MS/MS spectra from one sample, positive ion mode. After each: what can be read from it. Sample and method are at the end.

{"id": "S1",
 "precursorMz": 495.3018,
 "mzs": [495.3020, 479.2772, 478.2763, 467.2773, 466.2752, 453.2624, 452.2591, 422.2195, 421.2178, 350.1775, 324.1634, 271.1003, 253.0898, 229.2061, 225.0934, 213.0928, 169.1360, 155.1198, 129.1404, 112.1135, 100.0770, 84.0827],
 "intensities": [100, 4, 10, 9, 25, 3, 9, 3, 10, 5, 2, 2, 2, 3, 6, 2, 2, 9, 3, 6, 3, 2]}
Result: Losses from the precursor: NH3 to 478.2763. Small ions: 100.0770 C5H10NO+. No formula scored well. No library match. RT 3.5 min.

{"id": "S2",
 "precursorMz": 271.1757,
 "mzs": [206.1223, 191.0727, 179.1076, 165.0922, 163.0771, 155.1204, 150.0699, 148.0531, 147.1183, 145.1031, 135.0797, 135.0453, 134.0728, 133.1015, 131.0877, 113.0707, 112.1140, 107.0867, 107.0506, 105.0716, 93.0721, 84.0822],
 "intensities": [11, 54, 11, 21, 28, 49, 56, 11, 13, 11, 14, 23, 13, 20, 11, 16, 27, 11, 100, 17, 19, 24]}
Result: Small ions: 113.0707 C5H9N2O+, 107.0867 C8H11+. No formula scored well. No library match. RT 3.5 min.

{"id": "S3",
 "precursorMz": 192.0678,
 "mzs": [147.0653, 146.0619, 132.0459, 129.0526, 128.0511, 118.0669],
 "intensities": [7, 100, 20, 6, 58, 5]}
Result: Losses from the precursor: CH2O2 to 146.0619, C2H4O2 to 132.0459, CH2O2 + H2O to 128.0511. No formula scored well. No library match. RT 3.6 min.

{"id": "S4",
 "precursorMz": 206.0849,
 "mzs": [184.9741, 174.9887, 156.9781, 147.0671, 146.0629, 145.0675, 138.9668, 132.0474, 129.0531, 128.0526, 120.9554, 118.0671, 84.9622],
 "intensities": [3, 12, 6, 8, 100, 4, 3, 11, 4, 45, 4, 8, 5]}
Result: Losses from the precursor: C2H4O2 to 146.0629. Ranked ion formulas (unconfirmed): C8H16NO3S+ (score 0.58, explains 47%). The first would be C8H15NO3S as [M+H]+. Under C8H16NO3S+: assigned ions: 146.0629 C6H12NOS+, 145.0675 C7H13OS+, 132.0474 C5H10NOS+, 128.0526 C6H10NS+. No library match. RT 4.2 min.

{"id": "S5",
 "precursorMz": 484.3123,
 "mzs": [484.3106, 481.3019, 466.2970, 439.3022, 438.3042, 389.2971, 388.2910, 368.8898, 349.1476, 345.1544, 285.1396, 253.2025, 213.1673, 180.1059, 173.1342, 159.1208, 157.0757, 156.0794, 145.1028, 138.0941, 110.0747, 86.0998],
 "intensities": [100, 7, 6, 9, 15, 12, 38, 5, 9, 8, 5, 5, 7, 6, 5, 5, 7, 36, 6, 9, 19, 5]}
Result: Small ions: 157.0757 C10H9N2+. No formula scored well. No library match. RT 4.5 min.

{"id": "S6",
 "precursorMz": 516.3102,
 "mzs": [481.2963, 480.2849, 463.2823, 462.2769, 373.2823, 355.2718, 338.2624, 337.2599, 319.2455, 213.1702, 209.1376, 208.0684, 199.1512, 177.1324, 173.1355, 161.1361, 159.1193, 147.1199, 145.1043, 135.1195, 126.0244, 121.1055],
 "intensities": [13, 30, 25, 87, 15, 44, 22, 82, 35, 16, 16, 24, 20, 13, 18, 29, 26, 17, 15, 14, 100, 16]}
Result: Losses from the precursor: 3 H2O to 462.2769. Ranked ion formulas (unconfirmed): C25H46N3O6S+ (score 0.08, explains 84%). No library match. RT 4.5 min.

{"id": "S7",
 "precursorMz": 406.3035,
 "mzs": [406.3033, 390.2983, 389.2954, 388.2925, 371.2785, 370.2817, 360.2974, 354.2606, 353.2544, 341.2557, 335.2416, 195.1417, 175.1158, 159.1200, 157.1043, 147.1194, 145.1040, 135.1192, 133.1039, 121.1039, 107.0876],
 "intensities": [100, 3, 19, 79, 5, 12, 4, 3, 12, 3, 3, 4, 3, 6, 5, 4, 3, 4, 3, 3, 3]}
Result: Losses from the precursor: H2O to 388.2925, 2 H2O to 370.2817. No formula scored well. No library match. RT 4.6 min.

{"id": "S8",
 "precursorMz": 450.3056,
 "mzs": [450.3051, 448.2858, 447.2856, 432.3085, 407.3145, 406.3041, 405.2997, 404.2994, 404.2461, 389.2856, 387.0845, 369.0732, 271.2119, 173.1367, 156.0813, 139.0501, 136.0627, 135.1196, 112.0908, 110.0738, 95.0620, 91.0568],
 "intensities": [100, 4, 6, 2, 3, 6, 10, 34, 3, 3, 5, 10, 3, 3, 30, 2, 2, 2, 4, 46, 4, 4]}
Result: Losses from the precursor: CH2O2 to 404.2994. Small ions: 156.0813 C11H10N+. No formula scored well. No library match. RT 4.7 min.

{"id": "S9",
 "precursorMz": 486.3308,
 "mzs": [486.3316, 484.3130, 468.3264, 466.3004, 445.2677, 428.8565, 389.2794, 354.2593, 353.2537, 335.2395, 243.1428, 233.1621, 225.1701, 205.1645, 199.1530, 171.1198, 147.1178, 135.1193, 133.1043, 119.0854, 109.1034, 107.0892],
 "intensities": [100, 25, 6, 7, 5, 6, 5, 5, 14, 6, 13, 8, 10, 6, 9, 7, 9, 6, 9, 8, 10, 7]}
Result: Small ions: 147.1178 C11H15+, 119.0854 C9H11+. No formula scored well. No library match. RT 4.9 min.

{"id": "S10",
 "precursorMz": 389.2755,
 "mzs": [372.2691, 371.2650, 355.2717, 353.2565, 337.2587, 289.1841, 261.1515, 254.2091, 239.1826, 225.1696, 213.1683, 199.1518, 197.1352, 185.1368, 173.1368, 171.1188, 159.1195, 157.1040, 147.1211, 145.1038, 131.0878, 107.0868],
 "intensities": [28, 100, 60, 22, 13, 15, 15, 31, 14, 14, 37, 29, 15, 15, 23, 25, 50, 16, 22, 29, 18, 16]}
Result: Losses from the precursor: H2O to 371.2650, 2 H2O to 353.2565. No formula scored well. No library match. RT 5.1 min.

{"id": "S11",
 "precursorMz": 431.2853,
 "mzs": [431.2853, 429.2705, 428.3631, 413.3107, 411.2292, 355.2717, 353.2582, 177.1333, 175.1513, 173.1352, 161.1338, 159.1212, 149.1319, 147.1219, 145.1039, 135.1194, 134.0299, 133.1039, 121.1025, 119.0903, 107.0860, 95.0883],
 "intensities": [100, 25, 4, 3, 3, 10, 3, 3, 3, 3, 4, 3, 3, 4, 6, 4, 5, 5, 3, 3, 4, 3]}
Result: Small ions: 161.1338 C12H17+, 107.0860 C8H11+. No formula scored well. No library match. RT 5.4 min.

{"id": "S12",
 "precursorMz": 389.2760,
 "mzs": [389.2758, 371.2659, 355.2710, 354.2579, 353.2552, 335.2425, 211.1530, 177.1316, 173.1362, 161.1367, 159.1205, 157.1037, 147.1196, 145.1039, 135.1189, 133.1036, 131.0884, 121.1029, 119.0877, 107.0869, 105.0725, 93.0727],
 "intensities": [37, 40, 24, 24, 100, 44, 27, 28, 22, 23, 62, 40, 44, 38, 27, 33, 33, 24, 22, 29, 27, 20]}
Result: Losses from the precursor: H2O to 371.2659, 2 H2O to 353.2552. No formula scored well. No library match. RT 5.6 min.

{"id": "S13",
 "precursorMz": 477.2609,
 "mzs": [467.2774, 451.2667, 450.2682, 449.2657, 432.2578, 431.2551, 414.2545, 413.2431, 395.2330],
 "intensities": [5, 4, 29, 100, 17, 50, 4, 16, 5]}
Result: Losses from the precursor: CO to 449.2657, CH2O2 to 431.2551, CH2O2 + H2O to 413.2431. No formula scored well. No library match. RT 5.8 min.

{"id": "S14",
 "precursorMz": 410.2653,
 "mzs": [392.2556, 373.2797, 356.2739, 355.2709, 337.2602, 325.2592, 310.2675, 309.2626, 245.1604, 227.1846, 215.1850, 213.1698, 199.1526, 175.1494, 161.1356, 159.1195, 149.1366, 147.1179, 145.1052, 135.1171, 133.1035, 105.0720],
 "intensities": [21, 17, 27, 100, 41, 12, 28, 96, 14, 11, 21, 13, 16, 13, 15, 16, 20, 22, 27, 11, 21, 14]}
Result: Losses from the precursor: H2O to 392.2556. Small ions: 147.1179 C11H15+, 135.1171 C10H15+. No formula scored well. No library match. RT 6.2 min.

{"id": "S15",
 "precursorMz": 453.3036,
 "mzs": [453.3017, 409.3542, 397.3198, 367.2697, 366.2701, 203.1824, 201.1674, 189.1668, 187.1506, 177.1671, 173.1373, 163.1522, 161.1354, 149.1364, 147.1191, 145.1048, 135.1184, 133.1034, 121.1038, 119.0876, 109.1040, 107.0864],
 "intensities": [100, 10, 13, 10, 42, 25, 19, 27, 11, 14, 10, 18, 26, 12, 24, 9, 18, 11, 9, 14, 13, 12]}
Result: Best ion formula, uncertain: C26H45O4S+. RT 6.9 min.

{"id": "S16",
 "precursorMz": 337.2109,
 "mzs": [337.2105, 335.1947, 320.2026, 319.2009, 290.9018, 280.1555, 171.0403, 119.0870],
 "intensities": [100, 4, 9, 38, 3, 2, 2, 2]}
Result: Losses from the precursor: H2O to 319.2009. Ranked ion formulas (unconfirmed): C18H29N2O4+ (score 0.87, explains 65%). The first would be C18H28N2O4 as [M+H]+. Under C18H29N2O4+: assigned ions: 319.2009 C18H27N2O3+, 280.1555 C15H22NO4+, 171.0403 C6H7N2O4+. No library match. RT 7.1 min.

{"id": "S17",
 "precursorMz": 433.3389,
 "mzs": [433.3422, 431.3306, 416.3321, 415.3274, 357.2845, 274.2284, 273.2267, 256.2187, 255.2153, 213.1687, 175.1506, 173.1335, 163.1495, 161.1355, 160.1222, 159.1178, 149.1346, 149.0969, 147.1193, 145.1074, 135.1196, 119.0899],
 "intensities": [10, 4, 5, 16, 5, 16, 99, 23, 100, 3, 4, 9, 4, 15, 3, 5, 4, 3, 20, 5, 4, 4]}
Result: Losses from the precursor: H2O to 415.3274. Small ions: 173.1335 C13H17+, 159.1178 C12H15+. No formula scored well. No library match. RT 7.5 min.

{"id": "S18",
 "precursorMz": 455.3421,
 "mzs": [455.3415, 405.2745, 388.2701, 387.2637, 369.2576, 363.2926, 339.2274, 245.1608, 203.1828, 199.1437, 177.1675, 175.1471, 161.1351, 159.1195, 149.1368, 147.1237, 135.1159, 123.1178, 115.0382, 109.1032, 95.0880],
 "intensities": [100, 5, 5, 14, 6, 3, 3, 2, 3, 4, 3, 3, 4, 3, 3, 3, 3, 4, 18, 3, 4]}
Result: Small ions: 147.1237 C5H15N4O+, 123.1178 C9H15+. No formula scored well. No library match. RT 7.6 min.

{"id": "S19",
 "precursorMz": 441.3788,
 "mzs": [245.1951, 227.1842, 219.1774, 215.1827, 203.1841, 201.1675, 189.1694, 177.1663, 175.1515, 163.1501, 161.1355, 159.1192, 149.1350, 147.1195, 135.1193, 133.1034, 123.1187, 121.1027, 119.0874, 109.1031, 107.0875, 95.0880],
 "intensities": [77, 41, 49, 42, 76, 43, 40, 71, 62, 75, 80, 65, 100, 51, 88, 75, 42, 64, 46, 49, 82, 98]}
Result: No formula scored well. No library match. RT 7.8 min.

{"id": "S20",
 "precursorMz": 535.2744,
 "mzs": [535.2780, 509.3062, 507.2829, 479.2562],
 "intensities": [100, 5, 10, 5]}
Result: Reads as siloxane background ion. This scan alone may not settle the call. RT 8.8 min.

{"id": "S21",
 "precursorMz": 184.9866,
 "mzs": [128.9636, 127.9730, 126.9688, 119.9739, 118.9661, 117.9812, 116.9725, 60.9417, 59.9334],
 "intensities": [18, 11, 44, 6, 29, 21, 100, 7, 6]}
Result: Reads as inorganic or metal-containing ion. RT 10.9 min.

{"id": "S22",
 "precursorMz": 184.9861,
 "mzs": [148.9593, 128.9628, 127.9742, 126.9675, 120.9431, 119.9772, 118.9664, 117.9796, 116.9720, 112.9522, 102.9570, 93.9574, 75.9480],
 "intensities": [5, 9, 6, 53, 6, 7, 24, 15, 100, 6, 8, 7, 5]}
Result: Reads as inorganic or metal-containing ion. RT 11.5 min.

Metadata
Organism or sample type: Mus musculus
MS platform: maXis
Preparation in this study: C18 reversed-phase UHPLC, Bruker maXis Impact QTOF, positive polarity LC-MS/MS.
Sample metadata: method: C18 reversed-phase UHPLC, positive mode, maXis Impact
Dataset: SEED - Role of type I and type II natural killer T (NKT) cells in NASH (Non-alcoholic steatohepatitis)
Tags: metabolomics, Non-alcoholic steatohepatitis
